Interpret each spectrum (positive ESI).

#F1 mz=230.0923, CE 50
[70.0650, 96%] <C4H8N+>
[71.0683, 37%]
[86.0971, 2%]
[131.0605, 6%] <C8H7N2+>
[149.0711, 4%] <C8H9N2O+>
[158.0714, 17%] <C9H8N3+>
[159.0931, 2%]
[184.1078, 15%]
[186.0810, 4%]
[186.1025, 100%] <C11H12N3+>
[230.0938, 2%] <C12H12N3O2+ precursor>
Best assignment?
Ion formula probably C12H12N3O2+. (p = 0.55) The spectrum may be mixed. RT = 7.1 min

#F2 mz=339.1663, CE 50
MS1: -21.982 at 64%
[56.0494, 53%] <C3H6N+>
[70.0656, 29%] <C4H8N+>
[84.0804, 33%] <C5H10N+>
[95.0604, 68%] <C5H7N2+>
[110.0712, 72%] <C5H8N3+>
[134.0715, 52%] <C7H8N3+>
[136.0866, 27%] <C7H10N3+>
[138.1033, 61%] <C7H12N3+>
[180.0774, 100%] <C8H10N3O2+>
[249.1718, 26%] <C13H21N4O+>
[339.1664, 28%] <C15H23N4O5+ precursor>
What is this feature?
Ion formula probably C15H23N4O5+. (p = 0.61). RT = 7.1 min

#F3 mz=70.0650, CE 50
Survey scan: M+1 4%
[41.0385, 1%] <C3H5+>
[43.0541, 1%] <C3H7+>
[68.0493, 1%]
[70.0650, 100%] <C4H8N+ precursor>
Which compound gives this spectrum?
Composition C4H8N+; not identified further. (p = 0.99). RT = 7.1 min

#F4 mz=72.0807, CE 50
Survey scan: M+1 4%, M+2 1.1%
[53.0385, 2%]
[55.0541, 100%] <C4H7+>
[57.0572, 13%]
[72.0807, 97%] <C4H10N+ precursor>
Which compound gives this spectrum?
Composition C4H10N+; not identified further. May be an in-source fragment. (p = 1.00). RT = 7.1 min

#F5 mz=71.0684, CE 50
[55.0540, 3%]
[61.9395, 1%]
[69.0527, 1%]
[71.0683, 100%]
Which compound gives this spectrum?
Composition C4H8N+; not identified further. The selected precursor is its M+1 isotope peak. RT = 7.2 min

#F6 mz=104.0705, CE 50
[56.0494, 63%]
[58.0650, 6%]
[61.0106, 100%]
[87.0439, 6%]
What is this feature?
Likely formula C4H9NO2 ([M+H]+, ion C4H10NO2+). Some main peaks are unassigned, so the spectrum may be mixed. The spectrum may be mixed. RT = 7.2 min

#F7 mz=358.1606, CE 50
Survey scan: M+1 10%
[70.0288, 5%] <C3H4NO+>
[70.0650, 100%] <C4H8N+>
[71.0684, 2%]
[84.0443, 46%] <C4H6NO+>
[84.0804, 5%] <C5H10N+>
[86.0964, 76%] <C5H12N+>
[88.0391, 3%]
[116.0704, 6%] <C5H10NO2+>
[132.1017, 9%] <C6H14NO2+>
[139.0501, 5%] <C6H7N2O2+>
[181.0607, 6%] <C8H9N2O3+>
[182.0455, 3%]
[183.1495, 6%] <C10H19N2O+>
[199.0720, 3%]
[199.1079, 4%] <C9H15N2O3+>
[201.1240, 6%] <C9H17N2O3+>
[209.0557, 6%] <C9H9N2O4+>
[227.0656, 3%]
Identity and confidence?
Likely formula C15H23N3O7 ([M+H]+, ion C15H24N3O7+). (p = 0.79). RT = 7.2 min

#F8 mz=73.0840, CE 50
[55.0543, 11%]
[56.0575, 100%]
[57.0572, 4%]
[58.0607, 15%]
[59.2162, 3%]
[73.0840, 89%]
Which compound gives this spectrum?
Composition C4H10N+; not identified further. The selected precursor is its M+1 isotope peak. RT = 7.2 min

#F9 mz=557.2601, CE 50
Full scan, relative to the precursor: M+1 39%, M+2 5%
[70.0650, 100%] <C4H8N+>
[79.7868, 9%]
[84.0807, 7%] <C5H10N+>
[279.1343, 13%] <C14H19N2O4+>
Which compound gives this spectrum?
Ion formula probably C28H37N4O8+. Likely class: Carboxylic acids and derivatives. (p = 0.82). RT = 7.2 min.
Ranked candidates for C14H18N2O4 [2M+H]+: prolyltyrosine, O=C(O)C(Cc1ccc(O)cc1)NC(=O)C1CCCN1: 30%; tyrosyl-proline, NC(Cc1ccc(O)cc1)C(=O)N1CCCC1C(=O)O: 4%; none of these: 66%

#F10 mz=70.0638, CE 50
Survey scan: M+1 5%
[41.0385, 1%] <C3H5+>
[43.0541, 1%] <C3H7+>
[68.0492, 1%]
[70.0650, 100%] <C4H8N+ precursor>
What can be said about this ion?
Ion formula probably C4H8N+. (p = 0.88). RT = 7.2 min

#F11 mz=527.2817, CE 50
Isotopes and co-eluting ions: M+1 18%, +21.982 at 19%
[70.0650, 100%] <C4H8N+>
[71.0683, 3%]
[72.0809, 6%] <C4H10N+>
[86.0601, 3%]
[127.0864, 37%] <C6H11N2O+>
[155.0818, 18%] <C7H11N2O2+>
[162.8311, 2%]
[169.1338, 4%]
[187.1090, 3%]
[206.0252, 2%]
[217.1199, 9%] <C10H13N6+>
[256.1296, 3%]
[437.2317, 2%]
Best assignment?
Ion formula probably C23H39N6O8+. Likely class: Polypeptides. (p = 0.70). RT = 7.2 min

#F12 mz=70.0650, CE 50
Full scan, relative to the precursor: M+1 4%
[41.0386, 1%] <C3H5+>
[43.0542, 1%] <C3H7+>
[68.0492, 1%]
[70.0650, 100%] <C4H8N+ precursor>
What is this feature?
Composition C4H8N+; not identified further. May be an in-source fragment. (p = 0.99). RT = 7.2 min

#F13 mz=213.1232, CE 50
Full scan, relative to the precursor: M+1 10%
[70.0650, 100%] <C4H8N+>
[116.0706, 11%] <C5H10NO2+>
[213.1234, 6%] <C10H17N2O3+ precursor>
Annotation?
[M+H]+ of C10H16N2O3; a weak lead is Pro-Pro, O=C(O)C1CCCN1C(=O)C1CCCN1 or something close to it. Likely class: Carboxylic acids and derivatives. (p = 0.60). RT = 7.2 min.
Ranked candidates for C10H16N2O3 [M+H]+: Pro-Pro, O=C(O)C1CCCN1C(=O)C1CCCN1: 60%; none of these: 40%

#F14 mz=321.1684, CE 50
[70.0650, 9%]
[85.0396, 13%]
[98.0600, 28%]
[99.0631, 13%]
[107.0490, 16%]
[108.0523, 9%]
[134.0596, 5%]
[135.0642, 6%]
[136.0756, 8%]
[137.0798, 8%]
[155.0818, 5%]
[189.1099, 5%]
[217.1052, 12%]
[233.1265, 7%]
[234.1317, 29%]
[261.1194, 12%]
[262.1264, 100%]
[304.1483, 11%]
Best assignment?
Probably not a sample metabolite as such: magnesium adduct ion, MgC12H29N2O4S+. (p = 0.57) The spectrum may be mixed. RT = 7.2 min

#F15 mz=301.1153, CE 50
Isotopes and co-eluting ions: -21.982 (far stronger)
[70.0651, 30%] <C4H8N+>
[72.0809, 34%] <C4H10N+>
[82.0917, 25%]
[86.0959, 33%] <C5H12N+>
[97.0289, 38%] <C5H5O2+>
[98.0966, 29%] <C6H12N+>
[110.0605, 25%] <C6H8NO+>
[110.0717, 25%]
[138.0538, 34%]
[156.1758, 27%]
[186.8964, 25%]
[204.0634, 100%] <C9H11NNaO3+>
[292.9634, 26%]
Annotation?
Ion formula probably C14H18N2NaO4+. This scan alone may not settle the call. (p = 0.77). RT = 7.2 min.
Ranked candidates for C14H18N2O4 [M+Na]+: prolyltyrosine, O=C(O)C(Cc1ccc(O)cc1)NC(=O)C1CCCN1: 13%; none of these: 87%

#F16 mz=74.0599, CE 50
[42.5886, 4%]
[56.0494, 77%] <C3H6N+>
[57.0334, 42%] <C3H5O+>
[74.0600, 100%] <C3H8NO+ precursor>
Which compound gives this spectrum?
Likely formula C3H7NO ([M+H]+, ion C3H8NO+). (p = 0.89). RT = 7.2 min.
Ranked candidates for C3H7NO [M+H]+: Aminoacetone, CC(=O)CN: 39%; Propanamide, CCC(N)=O: 9%; 2-aminoprop-2-en-1-ol, C=C(N)CO: 3%; none of these: 49%

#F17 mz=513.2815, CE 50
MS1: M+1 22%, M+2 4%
[70.0650, 75%] <C4H8N+>
[81.0447, 3%]
[83.0604, 5%] <C4H7N2+>
[86.0963, 12%] <C5H12N+>
[93.0448, 5%] <C5H5N2+>
[94.0527, 5%]
[95.0602, 7%] <C5H7N2+>
[110.0712, 100%] <C5H8N3+>
[122.0716, 2%]
[166.0611, 32%] <C7H8N3O2+>
[178.1339, 9%] <C10H16N3+>
[190.1342, 4%] <C11H16N3+>
[223.1553, 9%] <C11H19N4O+>
[234.1238, 17%] <C12H16N3O2+>
[235.1191, 2%]
[251.1502, 19%] <C12H19N4O2+>
[263.1393, 21%] <C14H19N2O3+>
[364.1762, 2%]
What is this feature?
[M+H]+ of C26H36N6O5; a weak lead is Angiotensin I/II (5-8), CCC(C)C(N)C(=O)NC(Cc1cnc[nH]1)C(=O)N1CCCC1C(=O)NC(Cc1ccccc1)C(=O)O or something close to it. Likely class: Polypeptides. (p = 0.55). RT = 7.2 min.
Ranked candidates for C26H36N6O5 [M+H]+: Angiotensin I/II (5-8), CCC(C)C(N)C(=O)NC(Cc1cnc[nH]1)C(=O)N1CCCC1C(=O)NC(Cc1ccccc1)C(=O)O: 55%; CC(C)CC(N)C(=O)NC(Cc1cnc[nH]1)C(=O)N1CCCC1C(=O)NC(Cc1ccccc1)C(=O)O (in silico): 5%; none of these: 40%

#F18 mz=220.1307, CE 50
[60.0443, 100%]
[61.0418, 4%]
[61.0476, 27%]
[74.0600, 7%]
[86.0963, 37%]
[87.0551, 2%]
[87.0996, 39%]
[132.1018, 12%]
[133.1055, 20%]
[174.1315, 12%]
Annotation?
By mass alone: 132.1018 C6H14NO2+, 86.0963 C5H12N+, 74.0600 C3H8NO+, 60.0443 C2H6NO+. Commonly read as 86.0963 (leucine or isoleucine immonium), though other structures fit. The spectrum may be mixed. RT = 7.2 min

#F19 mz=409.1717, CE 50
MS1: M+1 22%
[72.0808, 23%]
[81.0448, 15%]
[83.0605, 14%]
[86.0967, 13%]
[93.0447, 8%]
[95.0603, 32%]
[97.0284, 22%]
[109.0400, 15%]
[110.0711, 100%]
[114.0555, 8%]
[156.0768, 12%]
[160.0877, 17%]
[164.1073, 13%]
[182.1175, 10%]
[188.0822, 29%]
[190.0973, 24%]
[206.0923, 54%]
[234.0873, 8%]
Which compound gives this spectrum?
Losses from the precursor: C8H13NO5 to 206.0923. By mass alone: 164.1073 C10H14NO+, 156.0768 C6H10N3O2+, 110.0711 C5H8N3+, 109.0400 C5H5N2O+, 97.0284 C5H5O2+, 95.0603 C5H7N2+, 93.0447 C5H5N2+, 86.0967 C5H12N+, 83.0605 C4H7N2+, 81.0448 C4H5N2+, 72.0808 C4H10N+. Commonly read as 110.0711 (histidine immonium), though other structures fit. Tentative formulas, best first: C18H25N4O7+ (score 0.42, explains 97%). RT = 7.3 min

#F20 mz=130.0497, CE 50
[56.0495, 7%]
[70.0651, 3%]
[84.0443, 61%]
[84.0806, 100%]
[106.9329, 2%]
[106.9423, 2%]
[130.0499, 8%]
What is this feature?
Losses from the precursor: CH2O2 to 84.0443. By mass alone: 84.0443 C4H6NO+, 56.0495 C3H6N+. Commonly read as 84.0443 (glutamate or glutamine fragment), though other structures fit. The spectrum may be mixed. RT = 7.3 min

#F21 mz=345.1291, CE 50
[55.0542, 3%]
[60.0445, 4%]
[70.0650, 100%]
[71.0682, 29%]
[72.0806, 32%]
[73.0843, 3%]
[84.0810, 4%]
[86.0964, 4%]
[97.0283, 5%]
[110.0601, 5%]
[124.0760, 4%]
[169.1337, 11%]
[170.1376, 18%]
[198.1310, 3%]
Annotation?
Tentative formulas, best first: C14H21N2O8+ (score 0.70, explains 71%). The first would be C14H20N2O8 as [M+H]+. Assuming C14H21N2O8+: fragments: 169.1337 C9H17N2O+, 124.0760 C7H10NO+, 110.0601 C6H8NO+, 97.0283 C5H5O2+, 86.0964 C5H12N+, 72.0806 C4H10N+, 70.0650 C4H8N+, 60.0445 C2H6NO+. The spectrum may be mixed. RT = 7.3 min

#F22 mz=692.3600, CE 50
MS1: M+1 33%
[127.0868, 70%] <C6H11N2O+>
[143.1181, 27%] <C7H15N2O+>
[155.0819, 48%] <C7H11N2O2+>
[187.1078, 79%] <C8H15N2O3+>
[244.1287, 100%] <C10H18N3O4+>
[330.3137, 20%]
[434.2026, 21%]
[463.7322, 22%]
[536.3004, 18%] <C30H40N4O5+•>
Annotation?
[2M+NH4]+ of C16H23N3O5; a weak lead is Gly-Val-Tyr, CC(C)C(NC(=O)CN)C(=O)NC(Cc1ccc(O)cc1)C(=O)O or something close to it. This ion alone may not settle the call. (p = 0.50). RT = 7.3 min

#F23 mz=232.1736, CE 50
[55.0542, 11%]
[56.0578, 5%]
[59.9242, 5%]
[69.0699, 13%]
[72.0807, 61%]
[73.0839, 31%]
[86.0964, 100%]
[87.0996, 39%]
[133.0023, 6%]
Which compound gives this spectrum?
[M+H]+ of C11H22N2O3; a weak lead is ValylIsoleucine, CCC(C)C(NC(=O)C(N)C(C)C)C(=O)O or something close to it. Likely class: Carboxylic acids and derivatives. The selected precursor is its M+1 isotope peak. (p = 0.51). RT = 7.3 min

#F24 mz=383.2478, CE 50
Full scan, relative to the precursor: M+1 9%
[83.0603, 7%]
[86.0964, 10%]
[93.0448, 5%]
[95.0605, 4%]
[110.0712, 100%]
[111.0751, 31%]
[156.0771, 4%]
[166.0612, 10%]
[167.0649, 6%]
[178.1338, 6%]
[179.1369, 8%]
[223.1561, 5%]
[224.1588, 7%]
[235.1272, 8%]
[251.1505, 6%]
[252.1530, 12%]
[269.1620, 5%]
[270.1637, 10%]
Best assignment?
[M+H]+ of C18H31N5O4; a weak lead is CCC(C)C(N)C(=O)NC(Cc1cnc[nH]1)C(=O)NC(CC(C)C)C(=O)O or something close to it. Likely class: Polypeptides. The selected precursor is its M+1 isotope peak. (p = 0.50). RT = 7.3 min

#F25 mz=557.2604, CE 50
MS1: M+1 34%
[70.0653, 100%] <C4H8N+>
[72.0811, 27%] <C4H10N+>
[79.0694, 27%]
[86.0968, 26%] <C5H12N+>
[155.8828, 31%]
[207.0089, 29%]
What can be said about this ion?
Ion formula probably C28H37N4O8+. This scan alone may not settle the call. (p = 0.81). RT = 7.3 min.
Ranked candidates for C14H18N2O4 [2M+H]+: prolyltyrosine, O=C(O)C(Cc1ccc(O)cc1)NC(=O)C1CCCN1: 30%; tyrosyl-proline, NC(Cc1ccc(O)cc1)C(=O)N1CCCC1C(=O)O: 3%; none of these: 67%

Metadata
Organism: Escherichia coli
MS platform: Thermo Orbitrap Exploris 240
Dose: 4x MIC
Material: culture supernatant
Time: 0 h
Strain: clinical isolate
Data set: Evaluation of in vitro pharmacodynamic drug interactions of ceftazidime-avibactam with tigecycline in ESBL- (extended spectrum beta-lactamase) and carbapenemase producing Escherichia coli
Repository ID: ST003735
